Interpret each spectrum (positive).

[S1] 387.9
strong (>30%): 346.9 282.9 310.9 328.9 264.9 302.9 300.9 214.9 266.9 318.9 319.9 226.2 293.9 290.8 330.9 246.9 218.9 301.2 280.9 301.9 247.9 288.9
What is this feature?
Likely inorganic or metal-containing ion. It comes off at 13.7 min.

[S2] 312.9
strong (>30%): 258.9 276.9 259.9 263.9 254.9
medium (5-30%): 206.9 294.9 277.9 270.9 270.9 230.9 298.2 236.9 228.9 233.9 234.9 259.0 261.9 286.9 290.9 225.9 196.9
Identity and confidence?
Likely inorganic or metal-containing ion. It comes off at 13.6 min.

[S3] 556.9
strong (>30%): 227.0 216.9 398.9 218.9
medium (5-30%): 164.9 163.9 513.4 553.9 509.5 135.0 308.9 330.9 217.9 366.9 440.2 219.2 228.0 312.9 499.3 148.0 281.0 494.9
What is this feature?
Likely inorganic or metal-containing ion. It comes off at 13.1 min.

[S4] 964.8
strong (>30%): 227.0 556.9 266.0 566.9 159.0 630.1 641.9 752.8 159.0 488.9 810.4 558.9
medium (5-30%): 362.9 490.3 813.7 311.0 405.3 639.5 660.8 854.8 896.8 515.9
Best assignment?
Ion formula probably C62H110NO6+. It comes off at 12.7 min.

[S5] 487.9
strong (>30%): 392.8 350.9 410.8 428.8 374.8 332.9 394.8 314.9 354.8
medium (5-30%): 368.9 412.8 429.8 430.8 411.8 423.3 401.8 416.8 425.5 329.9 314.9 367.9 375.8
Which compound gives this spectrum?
Likely inorganic or metal-containing ion. It comes off at 13.6 min.

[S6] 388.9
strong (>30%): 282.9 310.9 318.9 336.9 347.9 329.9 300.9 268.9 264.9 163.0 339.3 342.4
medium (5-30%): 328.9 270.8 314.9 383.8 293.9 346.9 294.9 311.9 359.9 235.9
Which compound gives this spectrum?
Likely inorganic or metal-containing ion. It comes off at 13.7 min.

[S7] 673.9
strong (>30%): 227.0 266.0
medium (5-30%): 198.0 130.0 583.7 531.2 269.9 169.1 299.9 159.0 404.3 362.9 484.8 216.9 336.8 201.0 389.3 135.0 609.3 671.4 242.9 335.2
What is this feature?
Likely inorganic or metal-containing ion. It comes off at 13.1 min.

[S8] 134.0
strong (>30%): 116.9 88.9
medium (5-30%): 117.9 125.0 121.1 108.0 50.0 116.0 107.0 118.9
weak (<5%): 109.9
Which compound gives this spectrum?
Likely inorganic or metal-containing ion. It comes off at 13.8 min.

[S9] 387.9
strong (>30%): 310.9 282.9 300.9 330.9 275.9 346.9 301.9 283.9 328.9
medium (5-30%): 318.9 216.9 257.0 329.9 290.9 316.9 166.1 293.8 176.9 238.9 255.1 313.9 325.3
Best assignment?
Likely inorganic or metal-containing ion. It comes off at 13.5 min.

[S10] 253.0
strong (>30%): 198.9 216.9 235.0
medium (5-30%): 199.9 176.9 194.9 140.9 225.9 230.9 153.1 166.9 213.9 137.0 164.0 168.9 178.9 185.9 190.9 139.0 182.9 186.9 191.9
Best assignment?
Likely inorganic or metal-containing ion. It comes off at 13.7 min.

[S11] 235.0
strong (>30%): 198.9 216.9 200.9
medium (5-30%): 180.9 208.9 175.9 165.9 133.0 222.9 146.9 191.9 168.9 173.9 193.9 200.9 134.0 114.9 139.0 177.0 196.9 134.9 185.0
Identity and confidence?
Likely inorganic or metal-containing ion. It comes off at 13.8 min.

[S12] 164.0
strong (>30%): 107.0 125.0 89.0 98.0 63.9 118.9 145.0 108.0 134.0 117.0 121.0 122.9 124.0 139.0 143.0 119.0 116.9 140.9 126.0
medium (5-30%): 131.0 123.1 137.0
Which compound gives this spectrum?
Likely inorganic or metal-containing ion. It comes off at 13.6 min.

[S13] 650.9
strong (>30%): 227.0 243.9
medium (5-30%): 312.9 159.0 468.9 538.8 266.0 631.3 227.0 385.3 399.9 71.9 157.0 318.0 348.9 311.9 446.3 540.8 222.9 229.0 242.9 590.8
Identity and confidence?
Likely inorganic or metal-containing ion. It comes off at 12.7 min.

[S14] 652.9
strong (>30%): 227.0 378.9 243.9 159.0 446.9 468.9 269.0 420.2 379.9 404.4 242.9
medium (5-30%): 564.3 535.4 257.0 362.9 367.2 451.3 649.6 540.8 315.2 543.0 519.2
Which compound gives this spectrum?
Likely inorganic or metal-containing ion. It comes off at 11.8 min.

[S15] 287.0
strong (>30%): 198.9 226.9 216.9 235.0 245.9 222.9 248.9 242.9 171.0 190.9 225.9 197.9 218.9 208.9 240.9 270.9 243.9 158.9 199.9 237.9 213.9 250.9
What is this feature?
Likely inorganic or metal-containing ion. It comes off at 13.5 min.

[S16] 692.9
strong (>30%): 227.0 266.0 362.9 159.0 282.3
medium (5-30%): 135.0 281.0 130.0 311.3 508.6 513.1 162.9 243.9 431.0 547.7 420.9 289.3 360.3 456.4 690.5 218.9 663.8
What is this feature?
Likely inorganic or metal-containing ion. It comes off at 12.3 min.

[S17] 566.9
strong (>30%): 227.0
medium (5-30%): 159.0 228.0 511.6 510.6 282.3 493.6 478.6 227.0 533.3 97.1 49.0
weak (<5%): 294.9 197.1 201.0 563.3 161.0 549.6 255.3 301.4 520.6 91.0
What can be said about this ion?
Likely inorganic or metal-containing ion. It comes off at 12.5 min.

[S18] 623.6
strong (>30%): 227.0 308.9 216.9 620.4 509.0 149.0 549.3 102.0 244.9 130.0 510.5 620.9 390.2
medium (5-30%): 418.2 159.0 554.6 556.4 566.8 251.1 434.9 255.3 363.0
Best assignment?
Likely inorganic or metal-containing ion. It comes off at 12.2 min.

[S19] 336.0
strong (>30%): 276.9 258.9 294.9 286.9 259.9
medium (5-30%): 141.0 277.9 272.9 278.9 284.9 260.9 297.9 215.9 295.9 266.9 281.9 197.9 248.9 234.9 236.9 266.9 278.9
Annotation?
Likely inorganic or metal-containing ion. It comes off at 13.8 min.

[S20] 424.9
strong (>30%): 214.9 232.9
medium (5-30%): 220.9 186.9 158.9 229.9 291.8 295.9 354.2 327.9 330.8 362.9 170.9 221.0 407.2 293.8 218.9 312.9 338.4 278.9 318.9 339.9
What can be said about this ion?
Likely inorganic or metal-containing ion. It comes off at 13.3 min.

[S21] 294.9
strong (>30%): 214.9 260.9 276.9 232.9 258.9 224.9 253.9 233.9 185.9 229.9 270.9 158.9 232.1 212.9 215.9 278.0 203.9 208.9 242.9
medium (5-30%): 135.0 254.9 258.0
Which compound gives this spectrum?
Likely inorganic or metal-containing ion. It comes off at 13.7 min.

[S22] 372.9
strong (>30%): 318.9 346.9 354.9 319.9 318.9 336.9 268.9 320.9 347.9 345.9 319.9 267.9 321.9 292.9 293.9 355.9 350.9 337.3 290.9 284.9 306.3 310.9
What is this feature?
Likely inorganic or metal-containing ion. It comes off at 13.6 min.

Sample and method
Listed for the study as a whole: Acropora yongei, Pocillopora damicornis, Bryopsis, Halimeda
Mass spectrometer: maXis
This injection: method: maXis instrument
Data set: coral-algae laboratory interaction experiments
